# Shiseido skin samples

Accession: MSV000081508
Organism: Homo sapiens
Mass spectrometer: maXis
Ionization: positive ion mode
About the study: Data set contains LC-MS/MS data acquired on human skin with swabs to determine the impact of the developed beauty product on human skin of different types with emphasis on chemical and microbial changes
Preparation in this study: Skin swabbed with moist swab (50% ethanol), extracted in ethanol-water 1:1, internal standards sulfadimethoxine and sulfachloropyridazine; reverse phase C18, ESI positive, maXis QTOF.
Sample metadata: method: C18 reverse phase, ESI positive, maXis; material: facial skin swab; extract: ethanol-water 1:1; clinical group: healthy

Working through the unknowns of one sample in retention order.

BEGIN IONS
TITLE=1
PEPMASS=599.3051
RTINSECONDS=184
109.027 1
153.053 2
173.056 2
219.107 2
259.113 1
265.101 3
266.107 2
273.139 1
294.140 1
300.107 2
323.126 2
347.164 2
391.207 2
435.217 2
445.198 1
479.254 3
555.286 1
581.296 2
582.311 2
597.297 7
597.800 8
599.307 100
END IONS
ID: Mass differences fit H2O to 581.296. Formula: undetermined. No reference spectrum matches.

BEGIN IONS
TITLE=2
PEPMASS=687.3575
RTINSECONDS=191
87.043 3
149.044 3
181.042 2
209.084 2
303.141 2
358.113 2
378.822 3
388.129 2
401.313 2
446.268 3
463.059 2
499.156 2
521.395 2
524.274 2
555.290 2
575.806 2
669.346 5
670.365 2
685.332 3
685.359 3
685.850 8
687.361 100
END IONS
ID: Mass differences fit H2O to 669.346. Low-mass fragments fit 87.043 C4H7O2+. Formula: undetermined. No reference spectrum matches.

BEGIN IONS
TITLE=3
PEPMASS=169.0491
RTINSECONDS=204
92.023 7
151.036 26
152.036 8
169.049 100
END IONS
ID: Ion formula C8H9O4+; adduct and structure open. This scan alone may not settle the call.

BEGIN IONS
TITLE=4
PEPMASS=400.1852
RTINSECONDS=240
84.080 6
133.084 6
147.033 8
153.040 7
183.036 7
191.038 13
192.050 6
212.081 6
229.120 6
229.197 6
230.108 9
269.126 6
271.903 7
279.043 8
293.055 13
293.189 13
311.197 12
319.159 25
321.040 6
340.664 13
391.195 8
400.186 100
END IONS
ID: Low-mass fragments fit 84.080 C5H10N+. Formula: undetermined. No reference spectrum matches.

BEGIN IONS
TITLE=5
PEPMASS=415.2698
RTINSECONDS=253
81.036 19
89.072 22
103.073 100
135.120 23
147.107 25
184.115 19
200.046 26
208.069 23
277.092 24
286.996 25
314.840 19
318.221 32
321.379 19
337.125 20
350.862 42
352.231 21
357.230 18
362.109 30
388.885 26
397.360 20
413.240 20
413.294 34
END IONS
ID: Low-mass fragments fit 89.072 C3H9N2O+. Formula: undetermined. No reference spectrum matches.

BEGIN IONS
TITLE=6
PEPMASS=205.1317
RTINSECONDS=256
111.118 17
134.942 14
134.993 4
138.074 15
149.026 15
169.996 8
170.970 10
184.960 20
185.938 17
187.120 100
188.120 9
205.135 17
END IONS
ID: Best ion formula, uncertain: C10H18N2NaO+. This ion alone may not settle the call. Confidence 0.72.
Assigned peaks: 111.118 C8H15+ (C2H3N2NaO lost) | 187.120 C10H16N2Na+ (H2O lost)

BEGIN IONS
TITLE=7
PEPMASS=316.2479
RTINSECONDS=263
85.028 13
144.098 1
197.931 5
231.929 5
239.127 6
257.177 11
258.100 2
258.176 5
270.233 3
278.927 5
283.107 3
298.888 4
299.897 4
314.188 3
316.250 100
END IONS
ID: Ion formula C17H34NO4+; adduct and structure open.

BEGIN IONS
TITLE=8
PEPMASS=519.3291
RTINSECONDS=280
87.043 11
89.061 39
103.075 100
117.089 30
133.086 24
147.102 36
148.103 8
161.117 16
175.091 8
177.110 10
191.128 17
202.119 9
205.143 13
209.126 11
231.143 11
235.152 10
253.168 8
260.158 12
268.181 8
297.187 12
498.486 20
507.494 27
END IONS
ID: Low-mass fragments fit 89.061 C4H9O2+, 87.043 C4H7O2+. Formula: undetermined. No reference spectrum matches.

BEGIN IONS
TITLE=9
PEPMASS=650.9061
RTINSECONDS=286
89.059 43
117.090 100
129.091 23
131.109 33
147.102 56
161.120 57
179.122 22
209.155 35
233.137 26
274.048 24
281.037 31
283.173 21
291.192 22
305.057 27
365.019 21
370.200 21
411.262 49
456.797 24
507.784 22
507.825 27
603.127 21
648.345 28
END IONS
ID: Low-mass fragments fit 131.109 C7H15O2+, 89.059 C4H9O2+. Formula: undetermined. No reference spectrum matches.

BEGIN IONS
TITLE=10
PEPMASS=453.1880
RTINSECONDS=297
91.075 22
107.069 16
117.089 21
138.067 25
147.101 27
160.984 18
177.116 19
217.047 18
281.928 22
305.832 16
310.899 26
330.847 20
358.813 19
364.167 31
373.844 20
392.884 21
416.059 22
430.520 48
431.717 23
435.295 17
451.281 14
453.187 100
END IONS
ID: Low-mass fragments fit 107.069 C4H11O3+, 91.075 C4H11O2+. Formula: undetermined. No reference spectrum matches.

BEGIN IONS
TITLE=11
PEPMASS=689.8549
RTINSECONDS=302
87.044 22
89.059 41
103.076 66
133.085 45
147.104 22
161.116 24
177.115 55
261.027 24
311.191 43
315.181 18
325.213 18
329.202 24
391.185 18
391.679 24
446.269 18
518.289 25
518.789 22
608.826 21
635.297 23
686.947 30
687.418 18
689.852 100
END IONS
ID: Low-mass fragments fit 89.059 C4H9O2+, 87.044 C4H7O2+. Formula: undetermined. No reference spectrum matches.

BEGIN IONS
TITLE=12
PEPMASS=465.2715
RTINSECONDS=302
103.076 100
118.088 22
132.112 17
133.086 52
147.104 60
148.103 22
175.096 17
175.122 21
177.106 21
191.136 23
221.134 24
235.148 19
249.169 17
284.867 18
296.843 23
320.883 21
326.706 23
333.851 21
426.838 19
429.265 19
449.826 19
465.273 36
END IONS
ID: Low-mass fragments fit 132.112 C5H14N3O+, 118.088 C5H12NO2+. Formula: undetermined. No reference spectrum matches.

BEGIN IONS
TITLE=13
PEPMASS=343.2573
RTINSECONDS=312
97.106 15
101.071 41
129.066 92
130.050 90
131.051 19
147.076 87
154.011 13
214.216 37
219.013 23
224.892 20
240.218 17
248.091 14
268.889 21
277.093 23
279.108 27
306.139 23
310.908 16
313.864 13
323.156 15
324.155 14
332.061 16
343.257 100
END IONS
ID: Ion C18H35N2O4+, likely [M+H]+ of C18H34N2O4; structure open. Class: Carboxylic acids and derivatives. Confidence 0.80.
Assigned peaks: 101.071 C4H9N2O+ | 129.066 C5H9N2O2+ | 130.050 C5H8NO3+ | 147.076 C5H11N2O3+ | 214.216 C13H28NO+ | 343.257 precursor

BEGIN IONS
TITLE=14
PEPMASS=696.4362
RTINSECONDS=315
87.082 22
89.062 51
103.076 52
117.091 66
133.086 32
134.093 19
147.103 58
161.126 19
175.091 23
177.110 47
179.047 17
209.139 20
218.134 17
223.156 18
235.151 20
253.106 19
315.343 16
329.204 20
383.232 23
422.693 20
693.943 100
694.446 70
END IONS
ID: Low-mass fragments fit 87.082 C5H11O+. Formula: undetermined. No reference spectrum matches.

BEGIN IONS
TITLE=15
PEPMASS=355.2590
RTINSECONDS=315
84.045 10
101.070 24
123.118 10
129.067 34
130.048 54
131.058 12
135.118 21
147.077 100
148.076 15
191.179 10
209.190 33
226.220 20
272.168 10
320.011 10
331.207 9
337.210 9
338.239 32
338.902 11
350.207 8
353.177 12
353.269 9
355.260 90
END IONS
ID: Ion C19H35N2O4+, likely [M+H]+ of C19H34N2O4; structure open. Class: Carboxylic acids and derivatives. Confidence 0.82.
Assigned peaks: 84.045 C4H6NO+ | 101.070 C4H9N2O+ | 123.118 C9H15+ | 129.067 C5H9N2O2+ | 130.048 C5H8NO3+ | 135.118 C10H15+ | 147.077 C5H11N2O3+ | 148.076 C9H10NO+ | 191.179 C14H23+ | 209.190 C14H25O+ | 355.260 precursor

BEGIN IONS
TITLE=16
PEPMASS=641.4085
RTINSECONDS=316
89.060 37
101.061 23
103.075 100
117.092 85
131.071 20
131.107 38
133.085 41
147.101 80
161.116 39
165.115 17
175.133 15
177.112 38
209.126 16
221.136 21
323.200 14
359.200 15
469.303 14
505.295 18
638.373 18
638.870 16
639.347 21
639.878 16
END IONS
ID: Low-mass fragments fit 89.060 C4H9O2+. Formula: undetermined. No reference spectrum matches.

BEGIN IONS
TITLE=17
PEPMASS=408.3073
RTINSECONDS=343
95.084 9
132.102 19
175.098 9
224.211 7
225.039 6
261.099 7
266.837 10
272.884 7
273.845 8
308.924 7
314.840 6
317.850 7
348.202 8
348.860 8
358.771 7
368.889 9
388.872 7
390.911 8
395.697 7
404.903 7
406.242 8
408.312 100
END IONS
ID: Best ion formula, uncertain: C22H43NNaO4+. This ion alone may not settle the call.

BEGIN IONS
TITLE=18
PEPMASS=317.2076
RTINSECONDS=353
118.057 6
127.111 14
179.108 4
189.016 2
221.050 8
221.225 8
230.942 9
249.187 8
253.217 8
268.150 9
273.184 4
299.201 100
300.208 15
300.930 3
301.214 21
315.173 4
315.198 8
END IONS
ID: Best ion formula, uncertain: C18H30NaO3+. This ion alone may not settle the call. Confidence 0.74.
Assigned peaks: 127.111 C8H15O+ | 249.187 C16H25O2+ (C2H5NaO lost) | 299.201 C18H28NaO2+ (H2O lost)

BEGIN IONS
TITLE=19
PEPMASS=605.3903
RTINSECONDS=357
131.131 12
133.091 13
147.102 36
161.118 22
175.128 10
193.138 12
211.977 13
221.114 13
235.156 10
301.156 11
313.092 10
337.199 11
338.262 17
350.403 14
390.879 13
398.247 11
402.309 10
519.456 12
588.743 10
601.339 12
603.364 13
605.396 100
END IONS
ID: Mass differences fit C8H13NO5 to 402.309. Low-mass fragments fit 131.131 C5H15N4+. Formula: undetermined. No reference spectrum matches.

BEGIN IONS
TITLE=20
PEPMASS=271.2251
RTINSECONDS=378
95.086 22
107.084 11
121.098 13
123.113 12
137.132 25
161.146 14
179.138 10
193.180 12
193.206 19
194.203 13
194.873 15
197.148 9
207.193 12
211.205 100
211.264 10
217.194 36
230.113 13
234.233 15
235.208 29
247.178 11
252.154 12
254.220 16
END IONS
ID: Best ion formula, uncertain: C16H31O3+. Confidence 0.55.
Assigned peaks: 95.086 C7H11+ | 107.084 C8H11+ | 137.132 C10H17+ | 211.205 C14H27O+ (C2H4O2 lost) | 217.194 C16H25+ (3 H2O lost) | 235.208 C16H27O+ (2 H2O lost)

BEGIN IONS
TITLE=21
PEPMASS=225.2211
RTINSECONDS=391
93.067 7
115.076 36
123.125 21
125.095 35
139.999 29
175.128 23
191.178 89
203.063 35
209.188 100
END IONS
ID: Best ion formula, uncertain: C15H29O+. Confidence 0.54.
Assigned peaks: 125.095 C8H13O+ | 191.178 C14H23+ (CH6O lost) | 209.188 C14H25O+ (CH4 lost)

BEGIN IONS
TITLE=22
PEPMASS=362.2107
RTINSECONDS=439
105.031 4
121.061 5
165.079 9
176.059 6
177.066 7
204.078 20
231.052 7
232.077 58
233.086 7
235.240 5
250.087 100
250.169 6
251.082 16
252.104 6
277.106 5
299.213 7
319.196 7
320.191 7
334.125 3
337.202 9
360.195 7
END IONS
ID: Likely Octocrylene, CCCCC(CC)COC(=O)C(C#N)=C(c1ccccc1)c1ccccc1 (C24H27NO2, [M+H]+). Confidence 0.76.
Chance of each structure for C24H27NO2 [M+H]+: Octocrylene, CCCCC(CC)COC(=O)C(C#N)=C(c1ccccc1)c1ccccc1 76% | something else 24%
Assigned peaks: 232.077 C16H10NO+ (piece *C(=O)C(C#N)=C(c1ccccc1)c1ccccc1) | 250.087 C16H12NO2+ (piece *OC(=O)C(C#N)=C(c1ccccc1)c1ccccc1) | 252.104 C16H14NO2+

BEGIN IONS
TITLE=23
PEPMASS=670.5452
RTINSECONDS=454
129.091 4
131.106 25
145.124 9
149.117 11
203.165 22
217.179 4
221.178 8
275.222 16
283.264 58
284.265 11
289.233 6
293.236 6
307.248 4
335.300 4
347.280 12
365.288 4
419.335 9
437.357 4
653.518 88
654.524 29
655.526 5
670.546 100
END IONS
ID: Mass differences fit NH3 to 653.518. Low-mass fragments fit 149.117 C7H17O3+. Formula: undetermined. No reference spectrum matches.

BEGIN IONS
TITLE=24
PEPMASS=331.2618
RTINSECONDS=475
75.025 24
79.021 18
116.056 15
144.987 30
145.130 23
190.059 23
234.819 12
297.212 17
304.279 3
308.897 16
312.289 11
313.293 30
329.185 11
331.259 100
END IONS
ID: Best ion formula, uncertain: C20H36NaO2+. This ion alone may not settle the call. Some main peaks are unassigned, so the spectrum may be mixed.
